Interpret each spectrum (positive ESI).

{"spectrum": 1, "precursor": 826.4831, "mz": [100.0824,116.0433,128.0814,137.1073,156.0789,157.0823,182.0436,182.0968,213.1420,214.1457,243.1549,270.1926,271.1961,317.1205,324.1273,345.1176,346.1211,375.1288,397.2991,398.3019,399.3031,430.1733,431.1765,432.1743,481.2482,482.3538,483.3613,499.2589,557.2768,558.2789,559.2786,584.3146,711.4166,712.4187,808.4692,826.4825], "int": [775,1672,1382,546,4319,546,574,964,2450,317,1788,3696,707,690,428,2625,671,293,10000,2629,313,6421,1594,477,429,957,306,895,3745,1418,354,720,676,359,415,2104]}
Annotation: Fragments with one fitting formula: 137.1073 C8H13N2+, 128.0814 C5H10N3O+. Observed at 2.3 min.

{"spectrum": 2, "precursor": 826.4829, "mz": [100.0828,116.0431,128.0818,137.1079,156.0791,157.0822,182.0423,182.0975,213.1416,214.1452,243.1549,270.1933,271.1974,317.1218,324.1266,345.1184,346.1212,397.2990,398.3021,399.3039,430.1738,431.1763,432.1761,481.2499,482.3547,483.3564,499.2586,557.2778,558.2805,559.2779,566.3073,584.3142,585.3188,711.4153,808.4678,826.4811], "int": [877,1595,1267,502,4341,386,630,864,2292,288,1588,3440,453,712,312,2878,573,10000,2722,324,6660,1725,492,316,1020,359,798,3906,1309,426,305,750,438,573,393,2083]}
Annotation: Fragments with one fitting formula: 137.1079 C8H13N2+, 128.0818 C5H10N3O+. Observed at 2.3 min.

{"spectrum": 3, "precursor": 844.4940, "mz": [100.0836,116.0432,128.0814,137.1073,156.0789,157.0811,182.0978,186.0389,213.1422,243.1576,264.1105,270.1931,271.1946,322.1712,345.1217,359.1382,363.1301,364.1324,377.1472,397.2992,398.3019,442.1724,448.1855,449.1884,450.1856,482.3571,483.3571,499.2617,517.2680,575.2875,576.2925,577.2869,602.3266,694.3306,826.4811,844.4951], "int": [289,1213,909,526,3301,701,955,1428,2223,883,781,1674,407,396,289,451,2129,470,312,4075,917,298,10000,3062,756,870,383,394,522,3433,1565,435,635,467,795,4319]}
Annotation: Fragments with one fitting formula: 137.1073 C8H13N2+, 128.0814 C5H10N3O+. Observed at 2.6 min.

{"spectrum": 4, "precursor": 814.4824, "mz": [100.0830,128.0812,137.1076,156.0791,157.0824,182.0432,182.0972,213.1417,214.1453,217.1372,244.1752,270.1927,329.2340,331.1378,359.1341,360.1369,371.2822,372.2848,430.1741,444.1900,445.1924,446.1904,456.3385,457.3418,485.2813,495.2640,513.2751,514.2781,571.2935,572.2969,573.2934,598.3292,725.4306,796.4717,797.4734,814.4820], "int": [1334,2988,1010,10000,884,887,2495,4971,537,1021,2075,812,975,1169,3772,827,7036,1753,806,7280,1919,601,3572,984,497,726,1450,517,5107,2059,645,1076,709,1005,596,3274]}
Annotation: Neutral losses: H2O to 796.4717. Fragments with one fitting formula: 137.1076 C8H13N2+, 128.0812 C5H10N3O+. Observed at 2.7 min.

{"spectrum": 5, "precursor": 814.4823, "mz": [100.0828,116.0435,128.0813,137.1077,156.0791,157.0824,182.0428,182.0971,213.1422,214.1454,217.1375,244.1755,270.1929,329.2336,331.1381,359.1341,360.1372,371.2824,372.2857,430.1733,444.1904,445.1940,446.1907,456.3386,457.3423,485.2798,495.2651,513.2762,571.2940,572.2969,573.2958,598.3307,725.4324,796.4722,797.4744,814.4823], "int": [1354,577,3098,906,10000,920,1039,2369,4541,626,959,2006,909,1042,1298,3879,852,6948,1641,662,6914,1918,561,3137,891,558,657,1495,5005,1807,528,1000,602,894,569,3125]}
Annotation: Fragments with one fitting formula: 137.1077 C8H13N2+, 128.0813 C5H10N3O+. Observed at 2.8 min.

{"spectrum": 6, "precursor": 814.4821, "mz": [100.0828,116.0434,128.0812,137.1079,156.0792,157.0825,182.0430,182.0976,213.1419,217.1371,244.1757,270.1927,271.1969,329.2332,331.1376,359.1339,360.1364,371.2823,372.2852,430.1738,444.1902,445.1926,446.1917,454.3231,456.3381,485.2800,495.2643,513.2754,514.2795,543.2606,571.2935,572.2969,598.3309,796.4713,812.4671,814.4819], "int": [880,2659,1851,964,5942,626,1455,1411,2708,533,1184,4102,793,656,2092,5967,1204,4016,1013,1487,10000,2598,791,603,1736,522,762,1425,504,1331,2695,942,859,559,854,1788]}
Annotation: Fragments with one fitting formula: 137.1079 C8H13N2+, 128.0812 C5H10N3O+. Observed at 2.9 min.

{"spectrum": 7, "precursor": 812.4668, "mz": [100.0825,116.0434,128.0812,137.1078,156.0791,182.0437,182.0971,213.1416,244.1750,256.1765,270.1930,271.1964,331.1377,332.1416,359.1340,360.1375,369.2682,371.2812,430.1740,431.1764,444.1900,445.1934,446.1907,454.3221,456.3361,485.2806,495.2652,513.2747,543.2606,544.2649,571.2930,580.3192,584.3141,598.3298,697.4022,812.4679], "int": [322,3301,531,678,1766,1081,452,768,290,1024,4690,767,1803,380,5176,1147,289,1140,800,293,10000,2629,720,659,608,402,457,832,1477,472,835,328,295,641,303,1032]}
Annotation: Fragments with one fitting formula: 137.1078 C8H13N2+, 128.0812 C5H10N3O+. Observed at 2.9 min.

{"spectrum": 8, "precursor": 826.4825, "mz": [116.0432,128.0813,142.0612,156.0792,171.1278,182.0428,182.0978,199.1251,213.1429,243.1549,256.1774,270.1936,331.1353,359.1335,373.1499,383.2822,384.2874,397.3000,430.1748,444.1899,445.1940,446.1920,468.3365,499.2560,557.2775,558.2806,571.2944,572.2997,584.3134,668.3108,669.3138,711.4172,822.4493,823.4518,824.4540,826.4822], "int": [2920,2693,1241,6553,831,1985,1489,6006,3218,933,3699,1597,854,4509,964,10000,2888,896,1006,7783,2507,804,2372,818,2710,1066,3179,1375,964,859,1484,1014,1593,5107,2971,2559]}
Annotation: Fragments with one fitting formula: 142.0612 C5H8N3O2+, 128.0813 C5H10N3O+. Observed at 2.9 min.

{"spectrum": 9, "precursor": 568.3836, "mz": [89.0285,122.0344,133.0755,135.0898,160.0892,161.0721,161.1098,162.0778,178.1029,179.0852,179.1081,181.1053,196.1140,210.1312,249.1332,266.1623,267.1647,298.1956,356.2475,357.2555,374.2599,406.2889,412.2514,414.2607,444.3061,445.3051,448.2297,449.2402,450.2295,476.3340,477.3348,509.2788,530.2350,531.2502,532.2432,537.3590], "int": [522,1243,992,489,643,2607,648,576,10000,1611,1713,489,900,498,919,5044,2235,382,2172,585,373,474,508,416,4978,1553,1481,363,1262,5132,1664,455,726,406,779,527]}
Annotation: Fragments with one fitting formula: 133.0755 C8H9N2+, 122.0344 C5H4N3O+. Observed at 3.2 min.

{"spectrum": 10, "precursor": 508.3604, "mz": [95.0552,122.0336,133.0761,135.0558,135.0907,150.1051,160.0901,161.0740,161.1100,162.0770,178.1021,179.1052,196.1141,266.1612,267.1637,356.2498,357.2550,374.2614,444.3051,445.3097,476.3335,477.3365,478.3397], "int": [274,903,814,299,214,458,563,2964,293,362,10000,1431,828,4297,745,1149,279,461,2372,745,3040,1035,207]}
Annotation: Neutral losses: CH4O to 476.3335. Fragments with one fitting formula: 133.0761 C8H9N2+. Observed at 3.3 min.

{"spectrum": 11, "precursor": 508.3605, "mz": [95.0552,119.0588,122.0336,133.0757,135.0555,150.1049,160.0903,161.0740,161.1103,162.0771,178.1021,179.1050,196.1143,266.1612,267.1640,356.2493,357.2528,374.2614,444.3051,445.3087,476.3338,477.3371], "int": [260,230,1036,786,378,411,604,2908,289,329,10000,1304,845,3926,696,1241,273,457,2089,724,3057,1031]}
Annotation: Neutral losses: CH4O to 476.3338. Fragments with one fitting formula: 133.0757 C8H9N2+. Observed at 3.3 min.

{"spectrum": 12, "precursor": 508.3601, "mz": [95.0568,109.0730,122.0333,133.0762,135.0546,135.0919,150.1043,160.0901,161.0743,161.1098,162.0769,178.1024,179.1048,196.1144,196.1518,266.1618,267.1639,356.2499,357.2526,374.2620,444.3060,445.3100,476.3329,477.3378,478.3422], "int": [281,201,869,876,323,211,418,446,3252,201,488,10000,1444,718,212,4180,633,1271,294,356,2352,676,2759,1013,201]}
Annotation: Neutral losses: CH4O to 476.3329. Fragments with one fitting formula: 133.0762 C8H9N2+. Observed at 3.3 min.

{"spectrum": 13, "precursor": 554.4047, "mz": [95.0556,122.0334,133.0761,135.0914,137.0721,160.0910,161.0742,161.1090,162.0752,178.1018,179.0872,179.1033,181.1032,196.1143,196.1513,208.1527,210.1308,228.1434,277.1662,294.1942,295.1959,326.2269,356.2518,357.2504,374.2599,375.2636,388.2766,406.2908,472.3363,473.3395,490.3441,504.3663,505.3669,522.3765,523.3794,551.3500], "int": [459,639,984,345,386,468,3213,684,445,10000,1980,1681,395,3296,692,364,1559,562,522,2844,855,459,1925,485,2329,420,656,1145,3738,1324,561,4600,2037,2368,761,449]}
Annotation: Neutral losses: CH4O to 522.3765. Fragments with one fitting formula: 133.0761 C8H9N2+. Observed at 3.5 min.

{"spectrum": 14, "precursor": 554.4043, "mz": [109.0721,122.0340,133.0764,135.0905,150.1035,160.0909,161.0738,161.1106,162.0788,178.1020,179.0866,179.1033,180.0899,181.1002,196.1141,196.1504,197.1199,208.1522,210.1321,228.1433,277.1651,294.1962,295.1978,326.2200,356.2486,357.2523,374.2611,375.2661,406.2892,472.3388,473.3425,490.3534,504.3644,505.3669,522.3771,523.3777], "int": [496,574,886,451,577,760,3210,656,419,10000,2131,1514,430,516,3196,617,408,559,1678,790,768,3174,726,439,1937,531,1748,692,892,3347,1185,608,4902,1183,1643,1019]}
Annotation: Neutral losses: CH4O to 522.3771. Fragments with one fitting formula: 133.0764 C8H9N2+. Observed at 3.6 min.

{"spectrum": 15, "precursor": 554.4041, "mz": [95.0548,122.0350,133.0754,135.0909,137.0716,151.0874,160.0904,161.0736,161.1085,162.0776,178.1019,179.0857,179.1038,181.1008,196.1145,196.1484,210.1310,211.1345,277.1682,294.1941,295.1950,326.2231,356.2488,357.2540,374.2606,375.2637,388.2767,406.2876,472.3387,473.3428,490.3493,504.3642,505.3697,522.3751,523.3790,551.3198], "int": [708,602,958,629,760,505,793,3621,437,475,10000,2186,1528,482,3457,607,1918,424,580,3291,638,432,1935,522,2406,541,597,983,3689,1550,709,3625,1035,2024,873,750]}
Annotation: Fragments with one fitting formula: 133.0754 C8H9N2+, 122.0350 C5H4N3O+. Observed at 3.6 min.

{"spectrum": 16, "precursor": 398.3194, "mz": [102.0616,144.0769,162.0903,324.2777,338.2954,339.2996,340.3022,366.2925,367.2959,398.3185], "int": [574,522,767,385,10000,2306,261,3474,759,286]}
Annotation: Neutral losses: CH4O to 366.2925. Fragments with one fitting formula: 144.0769 C5H10N3O2+. Observed at 4.8 min.

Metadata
Sample origin: Lyngbya sp.
MS platform: impact HD
This injection: extract: dichloromethane-methanol (2:1); setting: Panama; material: cyanobacterial biomass
Data set: Moorena bouillonii extracts
